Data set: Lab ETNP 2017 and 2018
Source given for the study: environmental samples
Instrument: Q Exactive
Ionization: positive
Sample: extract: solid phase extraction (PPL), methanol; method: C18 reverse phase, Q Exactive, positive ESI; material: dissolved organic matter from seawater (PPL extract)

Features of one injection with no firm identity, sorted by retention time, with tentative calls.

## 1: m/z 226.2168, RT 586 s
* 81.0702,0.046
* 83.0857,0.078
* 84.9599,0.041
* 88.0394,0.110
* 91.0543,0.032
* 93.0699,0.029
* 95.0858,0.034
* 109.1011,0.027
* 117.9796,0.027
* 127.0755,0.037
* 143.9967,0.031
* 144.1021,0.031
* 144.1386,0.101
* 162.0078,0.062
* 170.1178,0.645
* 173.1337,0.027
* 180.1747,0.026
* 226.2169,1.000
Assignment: The ion is C14H28NO+. A better scan would help confirm this.

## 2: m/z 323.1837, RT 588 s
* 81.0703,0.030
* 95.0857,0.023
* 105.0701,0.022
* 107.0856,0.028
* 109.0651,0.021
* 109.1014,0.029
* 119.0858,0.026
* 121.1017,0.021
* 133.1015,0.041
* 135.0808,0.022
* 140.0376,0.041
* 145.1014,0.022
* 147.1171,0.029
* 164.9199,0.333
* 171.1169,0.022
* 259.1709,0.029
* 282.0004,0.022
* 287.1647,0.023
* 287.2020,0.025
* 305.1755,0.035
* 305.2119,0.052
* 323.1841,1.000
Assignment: Best ion formula, uncertain: C16H28NaO5+. This ion alone may not settle the call.

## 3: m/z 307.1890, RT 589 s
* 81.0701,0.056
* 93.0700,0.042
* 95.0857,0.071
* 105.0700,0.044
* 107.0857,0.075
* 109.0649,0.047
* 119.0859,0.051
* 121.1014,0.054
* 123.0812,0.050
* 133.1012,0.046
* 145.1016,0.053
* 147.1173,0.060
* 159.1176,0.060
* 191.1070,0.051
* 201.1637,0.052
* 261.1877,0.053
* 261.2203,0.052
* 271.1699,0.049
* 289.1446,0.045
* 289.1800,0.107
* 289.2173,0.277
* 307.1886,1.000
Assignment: Small ions: 147.1173 C11H15+, 145.1016 C11H13+, 133.1012 C10H13+, 123.0812 C8H11O+, 121.1014 C9H13+, 119.0859 C9H11+, 109.0649 C7H9O+, 107.0857 C8H11+, 105.0700 C8H9+, 95.0857 C7H11+, 93.0700 C7H9+, 81.0701 C6H9+.

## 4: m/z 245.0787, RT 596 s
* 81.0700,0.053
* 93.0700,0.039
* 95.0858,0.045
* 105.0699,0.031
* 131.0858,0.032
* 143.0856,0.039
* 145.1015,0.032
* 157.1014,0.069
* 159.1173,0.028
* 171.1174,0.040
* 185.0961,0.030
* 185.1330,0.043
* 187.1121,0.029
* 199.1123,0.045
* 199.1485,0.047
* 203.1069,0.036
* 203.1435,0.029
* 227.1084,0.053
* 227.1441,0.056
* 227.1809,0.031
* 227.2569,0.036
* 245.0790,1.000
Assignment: C12H14NaO4+; most likely C12H14O4 as [M+Na]+. No structure assigned.
Peak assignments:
  245.0790 = precursor
  143.0856 = C11H11+
  131.0858 = C10H11+
  105.0699 = C8H9+
  95.0858 = C7H11+
  93.0700 = C7H9+
  81.0700 = C6H9+

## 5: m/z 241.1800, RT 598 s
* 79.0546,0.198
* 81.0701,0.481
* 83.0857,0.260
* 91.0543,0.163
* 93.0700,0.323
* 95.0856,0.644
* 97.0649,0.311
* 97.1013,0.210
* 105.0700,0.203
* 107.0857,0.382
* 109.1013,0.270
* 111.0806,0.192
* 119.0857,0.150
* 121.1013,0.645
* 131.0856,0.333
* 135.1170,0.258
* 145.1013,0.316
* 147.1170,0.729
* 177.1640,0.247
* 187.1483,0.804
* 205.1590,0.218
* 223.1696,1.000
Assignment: A weak lead: FA 14:2;O, C14H24O3, [M+H]+.
Peak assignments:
  223.1696 = C14H23O2+ (loss of H2O)
  205.1590 = C14H21O+ (loss of 2 H2O)
  187.1483 = C14H19+ (loss of 3 H2O)
  177.1640 = C13H21+ (loss of CH2O2 + H2O)
  147.1170 = C11H15+ (loss of C3H10O3)
  145.1013 = C11H13+ (loss of C3H12O3)
  135.1170 = C10H15+
  131.0856 = C10H11+
  121.1013 = C9H13+
  119.0857 = C9H11+
  111.0806 = C7H11O+
  109.1013 = C8H13+
  107.0857 = C8H11+
  105.0700 = C8H9+
  97.1013 = C7H13+
  97.0649 = C6H9O+
  95.0856 = C7H11+
  93.0700 = C7H9+
  91.0543 = C7H7+
  83.0857 = C6H11+
  81.0701 = C6H9+
  79.0546 = C6H7+

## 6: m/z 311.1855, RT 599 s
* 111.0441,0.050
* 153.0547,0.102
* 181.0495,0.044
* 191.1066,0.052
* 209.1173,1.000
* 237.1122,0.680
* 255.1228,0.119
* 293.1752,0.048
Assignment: C17H27O5+; most likely C17H26O5 as [M+H]+. No structure assigned.
Peak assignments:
  293.1752 = C17H25O4+ (loss of H2O)
  255.1228 = C13H19O5+ (loss of C4H8)
  237.1122 = C13H17O4+ (loss of C4H10O)
  209.1173 = C12H17O3+
  191.1066 = C12H15O2+
  181.0495 = C9H9O4+
  153.0547 = C8H9O3+
  111.0441 = C6H7O2+

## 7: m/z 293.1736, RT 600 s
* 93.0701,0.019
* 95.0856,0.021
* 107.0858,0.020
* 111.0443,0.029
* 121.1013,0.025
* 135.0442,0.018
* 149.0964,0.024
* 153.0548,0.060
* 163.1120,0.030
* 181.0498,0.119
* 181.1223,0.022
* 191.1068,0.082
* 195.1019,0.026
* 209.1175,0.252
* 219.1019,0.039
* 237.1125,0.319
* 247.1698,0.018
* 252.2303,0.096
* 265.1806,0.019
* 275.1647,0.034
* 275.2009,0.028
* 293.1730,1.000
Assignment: Small ions: 163.1120 C11H15O+, 153.0548 C8H9O3+, 149.0964 C10H13O+, 121.1013 C9H13+, 111.0443 C6H7O2+, 107.0858 C8H11+, 95.0856 C7H11+, 93.0701 C7H9+.

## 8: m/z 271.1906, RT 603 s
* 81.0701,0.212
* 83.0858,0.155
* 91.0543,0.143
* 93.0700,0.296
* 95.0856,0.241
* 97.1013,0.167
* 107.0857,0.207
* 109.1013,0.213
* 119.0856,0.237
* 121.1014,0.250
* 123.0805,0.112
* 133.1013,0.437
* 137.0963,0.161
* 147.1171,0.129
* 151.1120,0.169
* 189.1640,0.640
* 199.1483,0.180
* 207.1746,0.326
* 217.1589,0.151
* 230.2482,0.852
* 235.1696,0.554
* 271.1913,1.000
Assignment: The ion is C15H27O4+. Class: Fatty Acyls.
Peak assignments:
  271.1913 = precursor
  235.1696 = C15H23O2+ (loss of 2 H2O)
  217.1589 = C15H21O+ (loss of 3 H2O)
  207.1746 = C14H23O+ (loss of CH2O2 + H2O)
  199.1483 = C15H19+ (loss of H8O4)
  189.1640 = C14H21+ (loss of CH6O4)
  151.1120 = C10H15O+
  147.1171 = C11H15+
  137.0963 = C9H13O+
  133.1013 = C10H13+
  123.0805 = C8H11O+
  121.1014 = C9H13+
  119.0856 = C9H11+
  109.1013 = C8H13+
  107.0857 = C8H11+
  97.1013 = C7H13+
  95.0856 = C7H11+
  93.0700 = C7H9+
  91.0543 = C7H7+
  83.0858 = C6H11+
  81.0701 = C6H9+

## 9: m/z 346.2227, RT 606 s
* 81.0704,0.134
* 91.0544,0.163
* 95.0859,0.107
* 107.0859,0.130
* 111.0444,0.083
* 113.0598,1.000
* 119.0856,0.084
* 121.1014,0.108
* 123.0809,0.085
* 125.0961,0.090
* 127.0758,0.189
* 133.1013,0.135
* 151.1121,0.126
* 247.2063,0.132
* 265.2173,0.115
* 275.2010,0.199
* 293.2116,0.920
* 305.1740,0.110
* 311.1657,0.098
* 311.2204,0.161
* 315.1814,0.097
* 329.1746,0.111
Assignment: C17H32NO6+; most likely C17H28O6 as [M+NH4]+. No structure assigned. A better scan would help confirm this.
Peak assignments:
  315.1814 = C16H27O6+ (loss of CH5N)
  151.1121 = C10H15O+
  133.1013 = C10H13+
  127.0758 = C7H11O2+
  125.0961 = C8H13O+
  123.0809 = C8H11O+
  121.1014 = C9H13+
  119.0856 = C9H11+
  113.0598 = C6H9O2+
  111.0444 = C6H7O2+
  107.0859 = C8H11+
  95.0859 = C7H11+
  91.0544 = C7H7+
  81.0704 = C6H9+

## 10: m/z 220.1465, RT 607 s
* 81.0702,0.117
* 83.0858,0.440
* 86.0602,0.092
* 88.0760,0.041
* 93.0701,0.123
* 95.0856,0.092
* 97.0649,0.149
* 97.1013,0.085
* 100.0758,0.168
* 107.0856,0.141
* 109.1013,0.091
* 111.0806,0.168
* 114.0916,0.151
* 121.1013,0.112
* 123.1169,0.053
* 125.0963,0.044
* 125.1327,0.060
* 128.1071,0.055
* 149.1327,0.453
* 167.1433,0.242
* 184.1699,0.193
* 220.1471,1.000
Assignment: Best ion formula, uncertain: C11H23ClNO+.
Peak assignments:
  220.1471 = precursor
  184.1699 = C11H22NO+ (loss of HCl)
  128.1071 = C7H14NO+ (loss of C4H9Cl)
  125.1327 = C9H17+ (loss of C2H6ClNO)
  123.1169 = C9H15+ (loss of C2H8ClNO)
  114.0916 = C6H12NO+
  111.0806 = C7H11O+
  109.1013 = C8H13+
  107.0856 = C8H11+
  100.0758 = C5H10NO+
  97.1013 = C7H13+
  97.0649 = C6H9O+
  95.0856 = C7H11+
  93.0701 = C7H9+
  88.0760 = C4H10NO+
  86.0602 = C4H8NO+
  83.0858 = C6H11+
  81.0702 = C6H9+

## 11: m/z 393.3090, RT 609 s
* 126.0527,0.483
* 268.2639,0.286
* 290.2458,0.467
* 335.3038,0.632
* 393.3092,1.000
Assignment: [M+Na]+ of C21H42N2O3; probably Myristamidopropyl betaine, CCCCCCCCCCCCCC(=O)NCCC[N+](C)(C)CC(=O)[O-] or a near isomer. Class: Carboxylic acids and derivatives.
Ranked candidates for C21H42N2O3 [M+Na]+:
  Myristamidopropyl betaine, CCCCCCCCCCCCCC(=O)NCCC[N+](C)(C)CC(=O)[O-]: 0.74
  something else: 0.26
Peak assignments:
  393.3092 = precursor
  335.3038 = C19H40N2NaO+ (loss of C2H2O2)
  290.2458 = C17H33NNaO+
  268.2639 = C17H34NO+
  126.0527 = C4H9NNaO2+

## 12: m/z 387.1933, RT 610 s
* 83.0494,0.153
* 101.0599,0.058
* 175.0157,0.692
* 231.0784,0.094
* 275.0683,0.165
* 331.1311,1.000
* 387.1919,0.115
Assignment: Best ion formula, uncertain: C21H27N2O5+. A better scan would help confirm this.

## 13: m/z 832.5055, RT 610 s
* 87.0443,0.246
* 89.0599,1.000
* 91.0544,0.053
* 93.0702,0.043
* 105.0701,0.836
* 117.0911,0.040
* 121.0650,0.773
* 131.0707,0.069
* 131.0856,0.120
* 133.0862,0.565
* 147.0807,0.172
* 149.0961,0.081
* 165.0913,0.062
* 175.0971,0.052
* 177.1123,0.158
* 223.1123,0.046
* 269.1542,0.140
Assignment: C42H74NO15+; most likely C42H70O15 as [M+NH4]+. No structure assigned.
Peak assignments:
  269.1542 = C18H21O2+
  223.1123 = C16H15O+
  177.1123 = C8H17O4+
  175.0971 = C8H15O4+
  165.0913 = C10H13O2+
  149.0961 = C10H13O+
  147.0807 = C10H11O+
  133.0862 = C6H13O3+
  131.0856 = C10H11+
  131.0707 = C6H11O3+
  121.0650 = C8H9O+
  117.0911 = C6H13O2+
  105.0701 = C8H9+
  93.0702 = C7H9+
  91.0544 = C7H7+
  89.0599 = C4H9O2+
  87.0443 = C4H7O2+

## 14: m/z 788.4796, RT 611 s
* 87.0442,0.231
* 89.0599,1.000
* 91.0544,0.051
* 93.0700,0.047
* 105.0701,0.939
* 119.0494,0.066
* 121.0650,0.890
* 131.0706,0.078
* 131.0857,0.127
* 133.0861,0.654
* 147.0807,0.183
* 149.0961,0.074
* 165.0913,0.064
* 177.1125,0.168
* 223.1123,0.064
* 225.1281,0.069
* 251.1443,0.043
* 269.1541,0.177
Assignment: C40H70NO14+; most likely C40H66O14 as [M+NH4]+. No structure assigned.
Peak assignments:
  269.1541 = C18H21O2+
  251.1443 = C18H19O+
  225.1281 = C16H17O+
  223.1123 = C16H15O+
  177.1125 = C8H17O4+
  165.0913 = C10H13O2+
  149.0961 = C10H13O+
  147.0807 = C10H11O+
  133.0861 = C6H13O3+
  131.0857 = C10H11+
  131.0706 = C6H11O3+
  121.0650 = C8H9O+
  119.0494 = C8H7O+
  105.0701 = C8H9+
  93.0700 = C7H9+
  91.0544 = C7H7+
  89.0599 = C4H9O2+
  87.0442 = C4H7O2+

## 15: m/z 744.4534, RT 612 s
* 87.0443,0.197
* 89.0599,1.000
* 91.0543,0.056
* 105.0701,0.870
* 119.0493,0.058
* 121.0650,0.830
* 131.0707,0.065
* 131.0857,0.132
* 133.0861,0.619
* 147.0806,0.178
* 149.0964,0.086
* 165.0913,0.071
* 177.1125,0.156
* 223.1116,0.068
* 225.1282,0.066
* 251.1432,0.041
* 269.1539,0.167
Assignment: C38H66NO13+; most likely C38H62O13 as [M+NH4]+. No structure assigned.
Peak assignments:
  269.1539 = C18H21O2+
  251.1432 = C18H19O+
  225.1282 = C16H17O+
  223.1116 = C16H15O+
  177.1125 = C8H17O4+
  165.0913 = C10H13O2+
  149.0964 = C10H13O+
  147.0806 = C10H11O+
  133.0861 = C6H13O3+
  131.0857 = C10H11+
  131.0707 = C6H11O3+
  121.0650 = C8H9O+
  119.0493 = C8H7O+
  105.0701 = C8H9+
  91.0543 = C7H7+
  89.0599 = C4H9O2+
  87.0443 = C4H7O2+

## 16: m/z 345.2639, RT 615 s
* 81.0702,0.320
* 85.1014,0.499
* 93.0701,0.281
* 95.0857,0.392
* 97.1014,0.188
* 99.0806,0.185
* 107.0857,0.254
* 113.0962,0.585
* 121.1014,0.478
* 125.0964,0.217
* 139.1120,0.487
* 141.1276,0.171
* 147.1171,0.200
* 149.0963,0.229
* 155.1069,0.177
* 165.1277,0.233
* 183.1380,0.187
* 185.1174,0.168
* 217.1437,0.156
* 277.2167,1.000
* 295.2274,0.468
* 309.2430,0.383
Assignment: A weak lead: FA 18:1;O3 methyl ester, C19H36O5, [M+H]+.
Peak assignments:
  309.2430 = C19H33O3+ (loss of 2 H2O)
  295.2274 = C18H31O3+ (loss of CH6O2)
  277.2167 = C18H29O2+ (loss of CH8O3)
  217.1437 = C11H21O4+
  185.1174 = C10H17O3+
  183.1380 = C11H19O2+
  165.1277 = C11H17O+
  155.1069 = C9H15O2+
  149.0963 = C10H13O+
  147.1171 = C11H15+
  141.1276 = C9H17O+
  139.1120 = C9H15O+
  125.0964 = C8H13O+
  121.1014 = C9H13+
  113.0962 = C7H13O+
  107.0857 = C8H11+
  99.0806 = C6H11O+
  97.1014 = C7H13+
  95.0857 = C7H11+
  93.0701 = C7H9+
  85.1014 = C6H13+
  81.0702 = C6H9+

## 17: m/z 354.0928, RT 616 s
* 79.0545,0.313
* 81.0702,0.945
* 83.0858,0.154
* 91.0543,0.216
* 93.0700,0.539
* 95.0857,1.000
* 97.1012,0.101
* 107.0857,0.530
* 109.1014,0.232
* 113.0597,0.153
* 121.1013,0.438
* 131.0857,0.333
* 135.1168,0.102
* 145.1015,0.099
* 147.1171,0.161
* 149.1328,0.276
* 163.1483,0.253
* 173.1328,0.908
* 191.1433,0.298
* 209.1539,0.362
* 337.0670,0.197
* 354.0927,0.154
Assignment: Formula candidates: C17H21ClNO3S+ 0.38. Neutral losses: NH3 to 337.0670. Small ions: 149.1328 C11H17+, 147.1171 C11H15+, 145.1015 C11H13+, 135.1168 C10H15+, 131.0857 C10H11+, 121.1013 C9H13+, 113.0597 C6H9O2+, 109.1014 C8H13+, 107.0857 C8H11+, 97.1012 C7H13+, 95.0857 C7H11+, 93.0700 C7H9+, 91.0543 C7H7+, 83.0858 C6H11+, 81.0702 C6H9+, 79.0545 C6H7+. Often a marker: 91.0543 (benzyl or tropylium); isomers are possible.

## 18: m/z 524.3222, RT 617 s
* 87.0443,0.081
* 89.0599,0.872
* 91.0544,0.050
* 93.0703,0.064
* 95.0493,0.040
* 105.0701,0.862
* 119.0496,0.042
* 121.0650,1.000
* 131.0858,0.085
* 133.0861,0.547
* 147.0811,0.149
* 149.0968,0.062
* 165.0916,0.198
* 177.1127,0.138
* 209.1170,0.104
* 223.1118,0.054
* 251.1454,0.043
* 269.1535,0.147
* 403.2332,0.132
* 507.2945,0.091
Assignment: Best ion formula, uncertain: C28H46NO8+.
Peak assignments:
  507.2945 = C28H43O8+ (loss of NH3)
  403.2332 = C20H35O8+
  269.1535 = C18H21O2+
  223.1118 = C16H15O+
  209.1170 = C12H17O3+
  165.0916 = C10H13O2+
  149.0968 = C10H13O+
  147.0811 = C10H11O+
  131.0858 = C10H11+
  121.0650 = C8H9O+
  119.0496 = C8H7O+
  105.0701 = C8H9+
  95.0493 = C6H7O+
  93.0703 = C7H9+
  91.0544 = C7H7+
  87.0443 = C4H7O2+

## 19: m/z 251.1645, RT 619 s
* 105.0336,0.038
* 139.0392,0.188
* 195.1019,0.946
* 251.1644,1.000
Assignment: [M+H]+ of C15H22O3; best candidate, uncertain: 3,5-Di-Tert-Butyl-4-Hydroxybenzoic Acid, CC(C)(C)c1cc(C(=O)O)cc(C(C)(C)C)c1O. Class: Benzene and substituted derivatives.
Ranked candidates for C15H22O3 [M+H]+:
  3,5-Di-Tert-Butyl-4-Hydroxybenzoic Acid, CC(C)(C)c1cc(C(=O)O)cc(C(C)(C)C)c1O: 0.57
  something else: 0.43
Peak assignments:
  251.1644 = precursor
  195.1019 = C11H15O3+ (loss of C4H8)
  139.0392 = C7H7O3+
  105.0336 = C7H5O+

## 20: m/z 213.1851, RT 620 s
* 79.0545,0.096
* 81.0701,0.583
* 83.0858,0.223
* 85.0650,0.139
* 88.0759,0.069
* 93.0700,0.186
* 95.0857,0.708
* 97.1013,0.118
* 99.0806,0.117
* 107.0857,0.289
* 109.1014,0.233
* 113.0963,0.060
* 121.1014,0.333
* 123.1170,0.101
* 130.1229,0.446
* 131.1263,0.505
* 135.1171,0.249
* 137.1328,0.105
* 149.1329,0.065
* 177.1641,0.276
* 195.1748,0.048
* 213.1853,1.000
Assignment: C13H25O2+; most likely C13H24O2 as [M+H]+. No structure assigned.
Peak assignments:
  213.1853 = precursor
  195.1748 = C13H23O+ (loss of H2O)
  177.1641 = C13H21+ (loss of 2 H2O)
  149.1329 = C11H17+ (loss of C2H8O2)
  137.1328 = C10H17+ (loss of C3H8O2)
  135.1171 = C10H15+ (loss of C3H10O2)
  123.1170 = C9H15+ (loss of C4H10O2)
  113.0963 = C7H13O+
  109.1014 = C8H13+
  107.0857 = C8H11+
  99.0806 = C6H11O+
  97.1013 = C7H13+
  95.0857 = C7H11+
  93.0700 = C7H9+
  85.0650 = C5H9O+
  83.0858 = C6H11+
  81.0701 = C6H9+
  79.0545 = C6H7+

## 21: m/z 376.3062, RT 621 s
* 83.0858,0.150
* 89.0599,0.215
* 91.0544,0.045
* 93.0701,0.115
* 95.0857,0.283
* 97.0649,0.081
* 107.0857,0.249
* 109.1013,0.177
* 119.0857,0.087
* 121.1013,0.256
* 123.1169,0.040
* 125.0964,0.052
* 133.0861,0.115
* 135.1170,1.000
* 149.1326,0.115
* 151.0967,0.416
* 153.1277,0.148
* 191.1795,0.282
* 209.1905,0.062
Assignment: C20H42NO5+; most likely C20H38O5 as [M+NH4]+. No structure assigned.
Peak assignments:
  191.1795 = C14H23+
  153.1277 = C10H17O+
  151.0967 = C6H15O4+
  149.1326 = C11H17+
  135.1170 = C10H15+
  125.0964 = C8H13O+
  123.1169 = C9H15+
  121.1013 = C9H13+
  119.0857 = C9H11+
  109.1013 = C8H13+
  107.0857 = C8H11+
  97.0649 = C6H9O+
  95.0857 = C7H11+
  93.0701 = C7H9+
  91.0544 = C7H7+
  83.0858 = C6H11+

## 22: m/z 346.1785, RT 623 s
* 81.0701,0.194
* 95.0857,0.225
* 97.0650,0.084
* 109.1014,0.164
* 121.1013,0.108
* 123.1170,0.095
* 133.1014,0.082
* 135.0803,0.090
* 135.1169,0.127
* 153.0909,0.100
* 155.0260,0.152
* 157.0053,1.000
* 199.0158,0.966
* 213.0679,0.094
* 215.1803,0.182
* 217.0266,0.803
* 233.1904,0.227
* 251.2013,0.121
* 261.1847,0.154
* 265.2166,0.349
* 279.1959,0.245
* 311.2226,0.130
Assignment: Small ions: 135.1169 C10H15+, 135.0803 C9H11O+, 133.1014 C10H13+, 123.1170 C9H15+, 121.1013 C9H13+, 109.1014 C8H13+, 97.0650 C6H9O+, 95.0857 C7H11+, 81.0701 C6H9+.
